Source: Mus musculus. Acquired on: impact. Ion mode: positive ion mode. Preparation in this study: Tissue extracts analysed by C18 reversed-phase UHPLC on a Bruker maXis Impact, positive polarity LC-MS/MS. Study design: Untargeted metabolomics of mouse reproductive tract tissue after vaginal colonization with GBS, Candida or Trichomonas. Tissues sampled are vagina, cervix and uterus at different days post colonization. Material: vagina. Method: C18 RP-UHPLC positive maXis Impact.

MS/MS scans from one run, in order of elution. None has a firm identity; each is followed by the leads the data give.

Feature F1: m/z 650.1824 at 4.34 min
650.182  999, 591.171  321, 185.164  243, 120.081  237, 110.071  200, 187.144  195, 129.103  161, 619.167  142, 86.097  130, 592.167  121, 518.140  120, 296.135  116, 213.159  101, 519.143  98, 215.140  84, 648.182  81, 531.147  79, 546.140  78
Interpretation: Neutral losses: C5H8O4 to 518.140. Small ions: 129.103 C6H13N2O+, 120.081 C8H10N+, 86.097 C5H12N+. Possible markers: 120.081 (phenylalanine immonium), 86.097 (leucine or isoleucine immonium).

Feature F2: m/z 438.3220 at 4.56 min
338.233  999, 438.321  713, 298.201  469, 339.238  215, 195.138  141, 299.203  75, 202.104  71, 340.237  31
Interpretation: Tentative formulas, best first: C25H44NO5+ 0.37.

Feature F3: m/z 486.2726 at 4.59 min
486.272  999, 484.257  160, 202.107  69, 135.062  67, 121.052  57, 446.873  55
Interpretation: Best ion formula, uncertain: C30H36N3O3+.

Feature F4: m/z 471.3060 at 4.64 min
102.091  999 C5H12NO+, 471.306  353 precursor, 123.116  285 C9H15+, 128.108  105 C7H14NO+, 103.095  77, 184.168  54 C11H22NO+, 84.080  49 C5H10N+, 124.121  46, 302.197  40, 81.071  38, 469.186  37
Interpretation: C24H43N2O7+; most likely C24H42N2O7 as [M+H]+. No structure assigned.

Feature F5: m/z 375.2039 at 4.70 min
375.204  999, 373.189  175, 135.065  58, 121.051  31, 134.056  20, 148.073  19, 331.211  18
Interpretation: Best ion formula, uncertain: C24H27N2O2+. A better scan would help confirm this.

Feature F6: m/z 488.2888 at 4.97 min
488.290  999 precursor, 116.107  139 C6H14NO+, 486.268  58, 123.117  44 C9H15+, 485.226  33, 403.232  31 C24H32N2NaO2+ (C4H7NO lost)
Interpretation: Best ion formula, uncertain: C28H39N3NaO3+. A better scan would help confirm this.

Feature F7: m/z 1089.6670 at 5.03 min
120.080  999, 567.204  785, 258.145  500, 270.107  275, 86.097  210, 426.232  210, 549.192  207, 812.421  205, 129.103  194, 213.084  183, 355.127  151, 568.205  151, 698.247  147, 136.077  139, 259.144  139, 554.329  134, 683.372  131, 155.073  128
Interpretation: Small ions: 129.103 C6H13N2O+, 120.080 C8H10N+, 86.097 C5H12N+. Possible markers: 120.080 (phenylalanine immonium), 86.097 (leucine or isoleucine immonium).

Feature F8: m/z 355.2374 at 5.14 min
185.133  999 C14H17+, 124.076  745 C7H10NO+, 159.116  493 C12H15+, 157.101  271 C12H13+, 98.061  183 C5H8NO+, 129.070  145 C10H9+, 186.135  121, 355.240  104 precursor, 270.185  98 C18H24NO+ (C4H7NO lost), 119.087  90, 138.091  85 C8H12NO+, 145.100  76 C11H13+, 143.085  75 C11H11+, 86.060  75 C4H8NO+, 209.128  65 C11H17N2O2+, 117.069  59 C9H9+, 160.120  58, 156.092  53
Interpretation: Best ion formula, uncertain: C22H31N2O2+.

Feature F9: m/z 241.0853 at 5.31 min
209.061  999 C14H9O2+ (CH4O lost), 153.070  234 C12H9+ (C3H4O3 lost), 152.061  212, 210.063  161, 154.074  35, 110.060  27
Interpretation: Likely Methyl 2-benzoylbenzoate, COC(=O)c1ccccc1C(=O)c1ccccc1 (C15H12O3, [M+H]+). Likely class: Benzene and substituted derivatives.
Candidates for C15H12O3 [M+H]+, with the chance of each: Methyl 2-benzoylbenzoate, COC(=O)c1ccccc1C(=O)c1ccccc1 (0.78); something else (0.22)

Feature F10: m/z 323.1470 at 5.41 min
209.151  999 C11H22NaO2+, 323.147  250 precursor, 321.276  106, 139.071  70 C6H12NaO2+, 127.069  59
Interpretation: Best ion formula, uncertain: C15H24NaO6+. A better scan would help confirm this.

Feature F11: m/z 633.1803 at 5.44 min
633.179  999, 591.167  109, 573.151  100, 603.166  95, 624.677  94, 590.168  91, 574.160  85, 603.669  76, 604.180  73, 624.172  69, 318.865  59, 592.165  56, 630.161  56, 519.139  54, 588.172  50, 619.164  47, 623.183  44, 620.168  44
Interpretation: Best ion formula, uncertain: C28H34NaO15+. A better scan would help confirm this.

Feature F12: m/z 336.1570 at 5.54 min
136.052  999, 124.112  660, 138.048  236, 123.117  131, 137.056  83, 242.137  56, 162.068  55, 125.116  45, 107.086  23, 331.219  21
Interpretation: Small ions: 124.112 C8H14N+, 123.117 C9H15+.

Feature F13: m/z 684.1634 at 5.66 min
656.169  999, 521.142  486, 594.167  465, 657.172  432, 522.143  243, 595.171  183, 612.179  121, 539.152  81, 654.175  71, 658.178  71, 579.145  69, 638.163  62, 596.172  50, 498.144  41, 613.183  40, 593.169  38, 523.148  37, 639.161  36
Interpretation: Tentative formulas, best first: C22H38NO21S+ 0.30. Neutral losses: CO to 656.169.

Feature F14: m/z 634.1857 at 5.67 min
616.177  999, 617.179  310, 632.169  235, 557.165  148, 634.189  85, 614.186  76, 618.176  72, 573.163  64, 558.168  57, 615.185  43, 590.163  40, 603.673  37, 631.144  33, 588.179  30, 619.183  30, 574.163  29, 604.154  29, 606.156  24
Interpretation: Tentative formulas, best first: C28H32N3O14+ 0.19. Neutral losses: H2O to 616.177.

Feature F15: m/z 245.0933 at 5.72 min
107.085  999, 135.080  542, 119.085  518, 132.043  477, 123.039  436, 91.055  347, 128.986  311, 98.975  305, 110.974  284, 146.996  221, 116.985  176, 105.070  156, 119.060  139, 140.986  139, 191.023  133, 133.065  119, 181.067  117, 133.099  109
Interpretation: Small ions: 119.085 C9H11+, 107.085 C8H11+, 105.070 C8H9+, 91.055 C7H7+. Possible markers: 91.055 (benzyl or tropylium).
